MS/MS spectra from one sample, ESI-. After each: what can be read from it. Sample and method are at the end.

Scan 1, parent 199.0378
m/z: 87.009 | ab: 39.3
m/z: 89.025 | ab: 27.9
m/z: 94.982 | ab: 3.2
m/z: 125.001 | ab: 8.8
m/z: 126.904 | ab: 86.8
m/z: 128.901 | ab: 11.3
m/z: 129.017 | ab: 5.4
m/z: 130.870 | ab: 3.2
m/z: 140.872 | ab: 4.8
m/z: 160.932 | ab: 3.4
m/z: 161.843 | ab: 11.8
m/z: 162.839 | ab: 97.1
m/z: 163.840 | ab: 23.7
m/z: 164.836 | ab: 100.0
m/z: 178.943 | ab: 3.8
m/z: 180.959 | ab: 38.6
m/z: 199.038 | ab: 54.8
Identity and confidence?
Reads as inorganic or metal-containing ion.

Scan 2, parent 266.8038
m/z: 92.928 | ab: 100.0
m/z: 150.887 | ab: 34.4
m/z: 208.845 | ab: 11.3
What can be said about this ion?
Reads as inorganic or metal-containing ion.

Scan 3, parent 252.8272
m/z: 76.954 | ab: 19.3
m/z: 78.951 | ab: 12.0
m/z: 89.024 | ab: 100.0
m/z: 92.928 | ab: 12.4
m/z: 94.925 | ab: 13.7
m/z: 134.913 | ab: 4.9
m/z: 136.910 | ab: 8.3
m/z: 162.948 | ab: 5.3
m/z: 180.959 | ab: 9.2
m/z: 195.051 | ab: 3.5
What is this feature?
Reads as inorganic or metal-containing ion.

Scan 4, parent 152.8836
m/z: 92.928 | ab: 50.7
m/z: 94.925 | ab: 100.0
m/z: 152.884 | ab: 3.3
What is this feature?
Reads as inorganic or metal-containing ion.

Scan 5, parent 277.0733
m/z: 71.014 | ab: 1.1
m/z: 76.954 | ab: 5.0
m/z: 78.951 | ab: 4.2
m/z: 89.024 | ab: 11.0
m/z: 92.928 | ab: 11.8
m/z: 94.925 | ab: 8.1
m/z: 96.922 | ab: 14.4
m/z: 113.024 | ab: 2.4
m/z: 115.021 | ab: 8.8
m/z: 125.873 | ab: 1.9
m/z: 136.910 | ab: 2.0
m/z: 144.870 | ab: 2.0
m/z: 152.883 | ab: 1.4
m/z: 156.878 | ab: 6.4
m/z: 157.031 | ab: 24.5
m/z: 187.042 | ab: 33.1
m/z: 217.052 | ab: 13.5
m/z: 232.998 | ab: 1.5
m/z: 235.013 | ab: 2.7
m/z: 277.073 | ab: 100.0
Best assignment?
Losses from the precursor: C2H4O2 to 217.052, C6H10O5 to 115.021.

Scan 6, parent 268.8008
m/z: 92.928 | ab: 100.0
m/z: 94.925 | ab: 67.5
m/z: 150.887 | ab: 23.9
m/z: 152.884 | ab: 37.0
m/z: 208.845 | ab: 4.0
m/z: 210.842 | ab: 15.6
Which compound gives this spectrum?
Reads as inorganic or metal-containing ion.

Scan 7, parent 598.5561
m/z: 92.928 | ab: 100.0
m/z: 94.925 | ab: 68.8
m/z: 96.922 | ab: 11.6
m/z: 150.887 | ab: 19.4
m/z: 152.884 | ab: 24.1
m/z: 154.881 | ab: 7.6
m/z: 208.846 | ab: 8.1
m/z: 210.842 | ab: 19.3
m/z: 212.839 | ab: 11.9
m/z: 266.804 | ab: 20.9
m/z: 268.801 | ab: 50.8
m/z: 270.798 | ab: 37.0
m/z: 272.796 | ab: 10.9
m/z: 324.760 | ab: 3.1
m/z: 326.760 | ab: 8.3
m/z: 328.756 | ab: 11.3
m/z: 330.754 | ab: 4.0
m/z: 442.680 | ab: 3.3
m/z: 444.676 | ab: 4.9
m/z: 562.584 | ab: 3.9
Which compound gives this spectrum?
Reads as inorganic or metal-containing ion.

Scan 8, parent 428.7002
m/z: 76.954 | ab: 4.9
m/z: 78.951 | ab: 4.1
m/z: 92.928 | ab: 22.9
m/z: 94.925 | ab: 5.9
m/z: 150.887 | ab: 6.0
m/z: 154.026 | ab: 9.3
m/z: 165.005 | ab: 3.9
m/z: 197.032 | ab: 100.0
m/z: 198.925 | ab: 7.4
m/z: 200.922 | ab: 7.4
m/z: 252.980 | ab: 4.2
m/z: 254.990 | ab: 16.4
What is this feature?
Reads as inorganic or metal-containing ion.

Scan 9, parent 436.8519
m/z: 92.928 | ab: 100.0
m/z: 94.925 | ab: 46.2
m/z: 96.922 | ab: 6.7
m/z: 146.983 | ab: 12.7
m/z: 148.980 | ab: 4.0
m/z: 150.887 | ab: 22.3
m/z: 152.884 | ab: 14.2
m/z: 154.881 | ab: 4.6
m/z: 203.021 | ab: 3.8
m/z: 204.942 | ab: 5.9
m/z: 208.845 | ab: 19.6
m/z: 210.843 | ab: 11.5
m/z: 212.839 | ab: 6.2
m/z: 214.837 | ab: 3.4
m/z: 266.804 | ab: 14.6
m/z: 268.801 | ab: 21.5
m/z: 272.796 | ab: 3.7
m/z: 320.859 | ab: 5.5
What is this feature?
Reads as inorganic or metal-containing ion.

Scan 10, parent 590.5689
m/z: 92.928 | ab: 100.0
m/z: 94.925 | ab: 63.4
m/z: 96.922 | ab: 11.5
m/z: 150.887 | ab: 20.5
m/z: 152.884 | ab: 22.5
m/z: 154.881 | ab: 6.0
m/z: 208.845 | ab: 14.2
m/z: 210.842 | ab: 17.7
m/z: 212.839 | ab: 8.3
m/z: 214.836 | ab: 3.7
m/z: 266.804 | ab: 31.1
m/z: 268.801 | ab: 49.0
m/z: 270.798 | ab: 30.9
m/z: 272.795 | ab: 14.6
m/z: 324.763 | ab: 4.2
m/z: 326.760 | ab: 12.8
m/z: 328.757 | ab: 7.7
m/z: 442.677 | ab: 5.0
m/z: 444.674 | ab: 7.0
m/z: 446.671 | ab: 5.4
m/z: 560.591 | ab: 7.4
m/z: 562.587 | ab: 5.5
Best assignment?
Reads as inorganic or metal-containing ion.

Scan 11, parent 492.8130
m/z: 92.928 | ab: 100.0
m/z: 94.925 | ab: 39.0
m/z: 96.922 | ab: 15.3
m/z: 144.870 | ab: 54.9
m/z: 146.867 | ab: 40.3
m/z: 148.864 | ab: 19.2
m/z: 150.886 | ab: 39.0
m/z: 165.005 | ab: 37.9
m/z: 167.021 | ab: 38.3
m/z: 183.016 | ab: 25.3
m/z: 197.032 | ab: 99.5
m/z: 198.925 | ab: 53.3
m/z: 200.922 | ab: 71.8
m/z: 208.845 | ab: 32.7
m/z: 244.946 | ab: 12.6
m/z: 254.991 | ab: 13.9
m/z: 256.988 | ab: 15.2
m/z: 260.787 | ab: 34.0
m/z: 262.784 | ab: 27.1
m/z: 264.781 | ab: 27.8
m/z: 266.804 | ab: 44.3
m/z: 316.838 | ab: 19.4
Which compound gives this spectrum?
Reads as inorganic or metal-containing ion.

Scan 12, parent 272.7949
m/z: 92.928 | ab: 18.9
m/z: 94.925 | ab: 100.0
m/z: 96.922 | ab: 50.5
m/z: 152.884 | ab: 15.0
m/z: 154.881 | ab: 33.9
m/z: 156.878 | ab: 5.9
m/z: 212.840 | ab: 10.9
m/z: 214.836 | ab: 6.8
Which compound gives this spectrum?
Reads as inorganic or metal-containing ion.

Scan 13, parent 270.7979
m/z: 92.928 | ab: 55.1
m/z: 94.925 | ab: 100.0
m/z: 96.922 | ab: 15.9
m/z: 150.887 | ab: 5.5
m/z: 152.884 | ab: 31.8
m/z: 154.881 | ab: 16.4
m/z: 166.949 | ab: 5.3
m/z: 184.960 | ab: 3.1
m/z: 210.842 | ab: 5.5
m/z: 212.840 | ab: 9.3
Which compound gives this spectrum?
Reads as inorganic or metal-containing ion.

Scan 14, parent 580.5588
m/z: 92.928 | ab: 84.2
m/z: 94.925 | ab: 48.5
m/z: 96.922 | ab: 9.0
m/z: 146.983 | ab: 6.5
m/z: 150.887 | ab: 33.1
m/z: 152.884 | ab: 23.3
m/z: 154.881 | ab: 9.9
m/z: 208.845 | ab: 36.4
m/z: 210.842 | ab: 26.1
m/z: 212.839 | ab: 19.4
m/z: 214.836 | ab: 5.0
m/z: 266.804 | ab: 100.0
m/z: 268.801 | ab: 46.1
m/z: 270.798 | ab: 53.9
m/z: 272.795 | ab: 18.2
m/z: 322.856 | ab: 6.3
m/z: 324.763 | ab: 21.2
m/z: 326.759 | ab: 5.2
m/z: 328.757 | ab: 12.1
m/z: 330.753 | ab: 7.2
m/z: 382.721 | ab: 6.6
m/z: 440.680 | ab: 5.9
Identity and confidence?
Reads as inorganic or metal-containing ion.

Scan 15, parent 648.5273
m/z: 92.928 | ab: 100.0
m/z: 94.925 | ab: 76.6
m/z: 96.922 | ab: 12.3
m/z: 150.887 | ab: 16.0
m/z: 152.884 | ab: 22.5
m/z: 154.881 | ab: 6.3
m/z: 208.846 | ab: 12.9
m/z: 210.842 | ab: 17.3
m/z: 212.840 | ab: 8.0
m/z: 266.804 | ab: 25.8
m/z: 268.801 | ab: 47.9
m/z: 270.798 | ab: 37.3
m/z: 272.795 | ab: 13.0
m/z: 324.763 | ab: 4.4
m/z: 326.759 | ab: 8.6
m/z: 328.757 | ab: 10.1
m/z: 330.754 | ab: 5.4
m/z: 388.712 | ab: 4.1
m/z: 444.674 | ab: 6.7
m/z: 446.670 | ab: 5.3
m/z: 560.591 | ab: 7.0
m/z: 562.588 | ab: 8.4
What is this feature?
Reads as inorganic or metal-containing ion.
